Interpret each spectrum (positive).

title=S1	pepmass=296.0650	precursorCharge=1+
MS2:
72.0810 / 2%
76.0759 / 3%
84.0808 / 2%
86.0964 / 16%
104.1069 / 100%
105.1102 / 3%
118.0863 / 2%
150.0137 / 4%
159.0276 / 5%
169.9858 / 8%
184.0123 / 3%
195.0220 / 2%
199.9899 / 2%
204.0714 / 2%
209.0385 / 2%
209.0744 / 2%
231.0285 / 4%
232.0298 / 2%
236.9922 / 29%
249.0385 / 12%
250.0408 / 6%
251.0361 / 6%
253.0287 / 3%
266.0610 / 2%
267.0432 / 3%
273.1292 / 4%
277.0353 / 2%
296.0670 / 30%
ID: [M+K]+ of C8H20NO6P, probably Glycero-3-phosphocholine, C[N+](C)(C)CCOP(=O)([O-])OCC(O)CO. Class: Glycerophospholipids. Another ion of the same compound would help confirm this. RT = 0.3 min.
Annotated peaks: 296.0670 C8H20KNO6P+ precursor; 236.9922 C5H11KO6P+ from *CCOP(=O)([O-])OCC(O)CO; 104.1069 C5H14NO+ choline; 86.0964 C5H12N+

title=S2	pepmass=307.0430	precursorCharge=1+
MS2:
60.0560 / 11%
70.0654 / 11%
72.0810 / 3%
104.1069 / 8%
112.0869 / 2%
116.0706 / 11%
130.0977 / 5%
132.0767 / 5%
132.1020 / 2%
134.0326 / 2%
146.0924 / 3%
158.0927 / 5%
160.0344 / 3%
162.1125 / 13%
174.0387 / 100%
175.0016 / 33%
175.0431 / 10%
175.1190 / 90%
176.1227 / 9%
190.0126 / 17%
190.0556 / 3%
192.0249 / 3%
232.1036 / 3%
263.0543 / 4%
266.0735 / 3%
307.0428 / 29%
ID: Losses from the precursor: C5H8O4 to 175.0016. By mass alone: 116.0706 C5H10NO2+, 104.1069 C5H14NO+, 70.0654 C4H8N+. RT = 0.3 min

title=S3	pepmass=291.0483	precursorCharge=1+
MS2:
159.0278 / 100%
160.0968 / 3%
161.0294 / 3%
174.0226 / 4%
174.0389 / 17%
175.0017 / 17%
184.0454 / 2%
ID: Formula candidates: C8H12N4O6P+ (score 0.16, explains 63%). RT = 0.3 min

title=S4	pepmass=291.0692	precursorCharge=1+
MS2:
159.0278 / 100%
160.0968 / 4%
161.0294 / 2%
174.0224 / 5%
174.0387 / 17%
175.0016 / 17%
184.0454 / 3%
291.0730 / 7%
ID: [M+Na]+ of C10H12N4O5, probably Inosine, O=c1nc[nH]c2c1ncn2C1OC(CO)C(O)C1O. RT = 0.3 min.
Chance of each structure for C10H12N4O5 [M+Na]+: Inosine, O=c1nc[nH]c2c1ncn2C1OC(CO)C(O)C1O (80%); other (20%)
Annotated peaks: 291.0730 C10H12N4NaO5+ precursor; 174.0387 C6H8NO5+; 159.0278 C5H4N4NaO+

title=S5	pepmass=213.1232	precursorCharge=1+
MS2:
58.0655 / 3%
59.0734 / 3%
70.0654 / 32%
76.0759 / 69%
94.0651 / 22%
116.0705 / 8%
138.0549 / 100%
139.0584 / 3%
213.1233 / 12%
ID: [M+H]+ of C10H16N2O3; a weak lead is Pro-Pro, O=C(O)C1CCCN1C(=O)C1CCCN1 or something close to it. This scan alone may not settle the call. RT = 0.3 min.
Chance of each structure for C10H16N2O3 [M+H]+: Pro-Pro, O=C(O)C1CCCN1C(=O)C1CCCN1 (52%); other (48%)
Annotated peaks: 213.1233 C10H17N2O3+ precursor; 138.0549 C7H8NO2+; 116.0705 C5H10NO2+; 94.0651 C6H8N+; 76.0759 C3H10NO+; 70.0654 C4H8N+

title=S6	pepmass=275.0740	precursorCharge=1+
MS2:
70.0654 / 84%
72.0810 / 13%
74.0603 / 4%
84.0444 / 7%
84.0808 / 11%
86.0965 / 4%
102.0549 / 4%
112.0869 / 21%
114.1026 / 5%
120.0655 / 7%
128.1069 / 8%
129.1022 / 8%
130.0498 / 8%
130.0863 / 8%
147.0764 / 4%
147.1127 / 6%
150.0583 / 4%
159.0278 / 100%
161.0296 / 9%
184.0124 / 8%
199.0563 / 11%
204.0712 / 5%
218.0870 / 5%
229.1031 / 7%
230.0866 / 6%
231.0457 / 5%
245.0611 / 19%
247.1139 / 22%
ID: [M+Na]+ of C10H12N4O4; best candidate, uncertain: Deoxyinosine, O=c1[nH]cnc2c1ncn2C1CC(O)C(CO)O1. RT = 0.3 min.
Chance of each structure for C10H12N4O4 [M+Na]+: Deoxyinosine, O=c1[nH]cnc2c1ncn2C1CC(O)C(CO)O1 (56%); other (44%)
Annotated peaks: 159.0278 C5H4N4NaO+; 130.0498 C5H8NO3+; 120.0655 C4H10NO3+; 112.0869 C5H10N3+; 102.0549 C4H8NO2+; 84.0808 C5H10N+; 84.0444 C4H6NO+; 72.0810 C4H10N+; 70.0654 C4H8N+

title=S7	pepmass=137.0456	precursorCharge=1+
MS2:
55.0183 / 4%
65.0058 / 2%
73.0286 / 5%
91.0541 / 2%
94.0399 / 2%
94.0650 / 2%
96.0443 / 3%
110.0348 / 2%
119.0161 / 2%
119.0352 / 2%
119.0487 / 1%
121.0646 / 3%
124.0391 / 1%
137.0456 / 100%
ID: Likely formula C5H4N4O ([M+H]+, ion C5H5N4O+). RT = 0.3 min

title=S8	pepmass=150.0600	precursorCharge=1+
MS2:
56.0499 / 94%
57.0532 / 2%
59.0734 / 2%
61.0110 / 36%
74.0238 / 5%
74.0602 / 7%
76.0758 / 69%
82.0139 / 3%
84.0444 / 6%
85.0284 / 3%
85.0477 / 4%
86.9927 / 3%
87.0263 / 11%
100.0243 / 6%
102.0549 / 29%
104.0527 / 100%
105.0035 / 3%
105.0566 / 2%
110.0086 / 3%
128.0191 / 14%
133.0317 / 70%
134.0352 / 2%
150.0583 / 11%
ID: Likely formula C5H11NO2S ([M+H]+, ion C5H12NO2S+). RT = 0.3 min.
Chance of each structure for C5H11NO2S [M+H]+: Methionine, CSCCC(N)C(=O)O (15%); other (85%)
Annotated peaks: 150.0583 C5H12NO2S+ precursor; 133.0317 C5H9O2S+; 104.0527 C4H10NS+; 102.0549 C4H8NO2+; 87.0263 C4H7S+; 84.0444 C4H6NO+; 76.0758 C3H10NO+; 74.0602 C3H8NO+; 74.0238 C2H4NO2+; 61.0110 C2H5S+; 56.0499 C3H6N+

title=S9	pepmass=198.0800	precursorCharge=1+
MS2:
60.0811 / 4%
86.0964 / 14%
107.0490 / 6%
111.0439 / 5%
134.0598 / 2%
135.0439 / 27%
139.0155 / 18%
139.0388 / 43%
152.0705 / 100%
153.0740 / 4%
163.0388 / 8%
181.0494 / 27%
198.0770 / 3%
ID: Best ion formula, uncertain: C6H16NO4S+. This scan alone may not settle the call. Much of the strong signal is not assigned to this ion. RT = 0.3 min

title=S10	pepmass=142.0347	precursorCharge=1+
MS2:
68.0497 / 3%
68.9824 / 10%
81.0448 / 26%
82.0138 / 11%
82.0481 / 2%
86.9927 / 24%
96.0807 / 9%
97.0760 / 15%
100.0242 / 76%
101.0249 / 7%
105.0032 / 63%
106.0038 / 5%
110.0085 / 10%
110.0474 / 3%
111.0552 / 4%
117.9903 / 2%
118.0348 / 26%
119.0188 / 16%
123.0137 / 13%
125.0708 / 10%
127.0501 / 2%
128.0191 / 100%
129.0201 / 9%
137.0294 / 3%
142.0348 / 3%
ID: Probably not a sample metabolite as such: magnesium adduct ion, MgC4H8NO3+. RT = 0.3 min

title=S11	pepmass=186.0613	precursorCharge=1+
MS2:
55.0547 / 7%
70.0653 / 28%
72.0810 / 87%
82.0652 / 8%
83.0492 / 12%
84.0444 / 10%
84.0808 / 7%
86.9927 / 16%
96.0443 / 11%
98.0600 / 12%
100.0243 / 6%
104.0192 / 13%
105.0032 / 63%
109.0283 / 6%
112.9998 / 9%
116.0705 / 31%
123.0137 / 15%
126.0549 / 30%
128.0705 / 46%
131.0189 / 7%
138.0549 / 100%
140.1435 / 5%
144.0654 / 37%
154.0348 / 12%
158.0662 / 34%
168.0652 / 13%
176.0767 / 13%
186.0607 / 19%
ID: Losses from the precursor: CO to 158.0662, CH4O to 154.0348. By mass alone: 116.0705 C5H10NO2+. RT = 0.3 min

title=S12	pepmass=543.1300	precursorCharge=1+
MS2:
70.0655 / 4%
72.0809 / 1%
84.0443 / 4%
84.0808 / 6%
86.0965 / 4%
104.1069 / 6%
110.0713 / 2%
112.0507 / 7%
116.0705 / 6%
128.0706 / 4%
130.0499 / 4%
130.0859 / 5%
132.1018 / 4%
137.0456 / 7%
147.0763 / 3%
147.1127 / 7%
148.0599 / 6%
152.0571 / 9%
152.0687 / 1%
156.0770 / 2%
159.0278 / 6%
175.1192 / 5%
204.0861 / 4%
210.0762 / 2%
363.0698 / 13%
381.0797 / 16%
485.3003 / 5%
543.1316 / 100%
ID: Losses from the precursor: C6H10O5 to 381.0797. By mass alone: 147.1127 C6H15N2O2+, 147.0763 C5H11N2O3+, 132.1018 C6H14NO2+, 130.0499 C5H8NO3+, 128.0706 C6H10NO2+, 116.0705 C5H10NO2+, 110.0713 C5H8N3+, 104.1069 C5H14NO+, 86.0965 C5H12N+, 84.0808 C5H10N+, 84.0443 C4H6NO+, 72.0809 C4H10N+, 70.0655 C4H8N+. Commonly read as 104.1069 (choline), 86.0965 (leucine or isoleucine immonium), 84.0808 (lysine or pipecolate immonium), though other structures fit. RT = 0.3 min

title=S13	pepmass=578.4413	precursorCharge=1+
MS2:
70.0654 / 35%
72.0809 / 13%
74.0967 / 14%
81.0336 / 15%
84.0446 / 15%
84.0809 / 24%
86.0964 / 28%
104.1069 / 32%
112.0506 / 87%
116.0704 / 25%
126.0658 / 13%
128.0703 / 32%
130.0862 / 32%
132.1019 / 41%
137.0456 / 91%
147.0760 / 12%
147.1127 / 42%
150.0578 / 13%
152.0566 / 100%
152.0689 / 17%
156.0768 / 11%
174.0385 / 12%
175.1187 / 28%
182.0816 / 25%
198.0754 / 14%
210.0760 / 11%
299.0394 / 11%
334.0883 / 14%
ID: By mass alone: 147.1127 C6H15N2O2+, 147.0760 C5H11N2O3+, 132.1019 C6H14NO2+, 130.0862 C6H12NO2+, 126.0658 C5H8N3O+, 116.0704 C5H10NO2+, 112.0506 C4H6N3O+, 104.1069 C5H14NO+, 86.0964 C5H12N+, 84.0809 C5H10N+, 84.0446 C4H6NO+, 81.0336 C5H5O+, 74.0967 C4H12N+, 72.0809 C4H10N+, 70.0654 C4H8N+. Commonly read as 104.1069 (choline), 86.0964 (leucine or isoleucine immonium), 84.0809 (lysine or pipecolate immonium), though other structures fit. RT = 0.3 min

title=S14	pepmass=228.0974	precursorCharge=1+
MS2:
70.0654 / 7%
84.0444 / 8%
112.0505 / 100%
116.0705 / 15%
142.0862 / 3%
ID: [M+H]+ of C9H13N3O4; best candidate, uncertain: Deoxycytidine, N=c1ccn(C2CC(O)C(CO)O2)c(O)n1. RT = 0.3 min.
Chance of each structure for C9H13N3O4 [M+H]+: Deoxycytidine, N=c1ccn(C2CC(O)C(CO)O2)c(O)n1 (51%); O=c1nccc(NC2CC(O)C(CO)O2)[nH]1 (5%); Pentopyranine-C, N=c1ccn(C2OCC(O)CC2O)c(O)n1 (3%); other (41%)
Annotated peaks: 116.0705 C5H10NO2+; 112.0505 C4H6N3O+; 84.0444 C4H6NO+; 70.0654 C4H8N+

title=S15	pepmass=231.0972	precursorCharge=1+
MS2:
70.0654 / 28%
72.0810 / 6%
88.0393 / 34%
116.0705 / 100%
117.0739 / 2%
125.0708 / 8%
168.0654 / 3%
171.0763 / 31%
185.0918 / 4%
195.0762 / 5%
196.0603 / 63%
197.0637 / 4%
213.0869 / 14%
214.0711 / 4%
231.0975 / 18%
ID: [M+H]+ of C9H14N2O5; a weak lead is Aspartyl-proline, NC(CC(=O)O)C(=O)N1CCCC1C(=O)O or something close to it. RT = 0.3 min.
Chance of each structure for C9H14N2O5 [M+H]+: Aspartyl-proline, NC(CC(=O)O)C(=O)N1CCCC1C(=O)O (67%); other (33%)
Annotated peaks: 231.0975 C9H15N2O5+ precursor; 214.0711 C9H12NO5+; 213.0869 C9H13N2O4+; 196.0603 C9H10NO4+; 195.0762 C9H11N2O3+; 185.0918 C8H13N2O3+; 171.0763 C7H11N2O3+; 125.0708 C6H9N2O+; 116.0705 C5H10NO2+; 88.0393 C3H6NO2+; 72.0810 C4H10N+; 70.0654 C4H8N+

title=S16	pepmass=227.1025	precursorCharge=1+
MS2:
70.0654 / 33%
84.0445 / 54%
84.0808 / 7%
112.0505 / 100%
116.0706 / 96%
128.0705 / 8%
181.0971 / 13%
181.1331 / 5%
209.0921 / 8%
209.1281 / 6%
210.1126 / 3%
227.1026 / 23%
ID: Likely formula C10H14N2O4 ([M+H]+, ion C10H15N2O4+). RT = 0.4 min.
Chance of each structure for C10H14N2O4 [M+H]+: PyroGlu-Pro, O=C1CCC(C(=O)N2CCCC2C(=O)O)N1 (29%); other (71%)
Annotated peaks: 227.1026 C10H15N2O4+ precursor; 209.0921 C10H13N2O3+; 181.0971 C9H13N2O2+; 128.0705 C6H10NO2+; 116.0706 C5H10NO2+; 84.0808 C5H10N+; 84.0445 C4H6NO+; 70.0654 C4H8N+

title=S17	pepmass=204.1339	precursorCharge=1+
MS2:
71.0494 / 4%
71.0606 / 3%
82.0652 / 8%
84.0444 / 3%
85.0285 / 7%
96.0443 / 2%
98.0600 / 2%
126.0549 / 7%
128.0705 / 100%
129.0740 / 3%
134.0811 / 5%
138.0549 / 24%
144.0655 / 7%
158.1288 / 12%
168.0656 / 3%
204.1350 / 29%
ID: Best ion formula, uncertain: C8H18N3O3+. RT = 0.4 min.
Annotated peaks: 204.1350 C8H18N3O3+ precursor; 158.1288 C7H16N3O+; 144.0655 C6H10NO3+; 134.0811 C5H12NO3+; 128.0705 C6H10NO2+; 126.0549 C6H8NO2+; 85.0285 C4H5O2+; 82.0652 C5H8N+

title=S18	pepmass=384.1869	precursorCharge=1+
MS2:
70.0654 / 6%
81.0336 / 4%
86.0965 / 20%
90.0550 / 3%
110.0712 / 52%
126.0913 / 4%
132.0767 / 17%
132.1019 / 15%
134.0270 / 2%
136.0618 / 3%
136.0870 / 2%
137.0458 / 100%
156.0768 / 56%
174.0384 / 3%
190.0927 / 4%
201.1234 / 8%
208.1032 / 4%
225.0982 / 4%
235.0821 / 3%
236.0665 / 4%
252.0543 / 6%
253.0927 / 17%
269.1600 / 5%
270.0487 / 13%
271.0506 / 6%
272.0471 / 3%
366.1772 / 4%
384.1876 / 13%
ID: Likely formula C16H25N5O6 ([M+H]+, ion C16H26N5O6+). This scan alone may not settle the call. RT = 0.4 min.
Annotated peaks: 384.1876 C16H26N5O6+ precursor; 269.1600 C12H21N4O3+; 253.0927 C10H13N4O4+; 225.0982 C9H13N4O3+; 208.1032 C5H14N5O4+; 201.1234 C9H17N2O3+; 156.0768 C6H10N3O2+; 137.0458 C5H5N4O+; 132.1019 C6H14NO2+; 132.0767 C4H10N3O2+; 110.0712 C5H8N3+; 86.0965 C5H12N+; 81.0336 C5H5O+; 70.0654 C4H8N+

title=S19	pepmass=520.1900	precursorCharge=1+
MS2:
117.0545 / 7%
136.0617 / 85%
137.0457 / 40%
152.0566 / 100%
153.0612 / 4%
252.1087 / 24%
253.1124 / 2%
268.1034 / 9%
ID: By mass alone: 137.0457 C5H5N4O+, 136.0617 C5H6N5+, 117.0545 C5H9O3+. Commonly read as 136.0617 (protonated adenine), though other structures fit. RT = 0.4 min

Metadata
Source given for the study: environmental samples
Instrument: Q Exactive
Preparation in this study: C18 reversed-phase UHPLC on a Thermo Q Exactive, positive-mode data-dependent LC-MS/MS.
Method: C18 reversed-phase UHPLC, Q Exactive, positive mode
Data set: EMP 500 Metabolomics
Keywords: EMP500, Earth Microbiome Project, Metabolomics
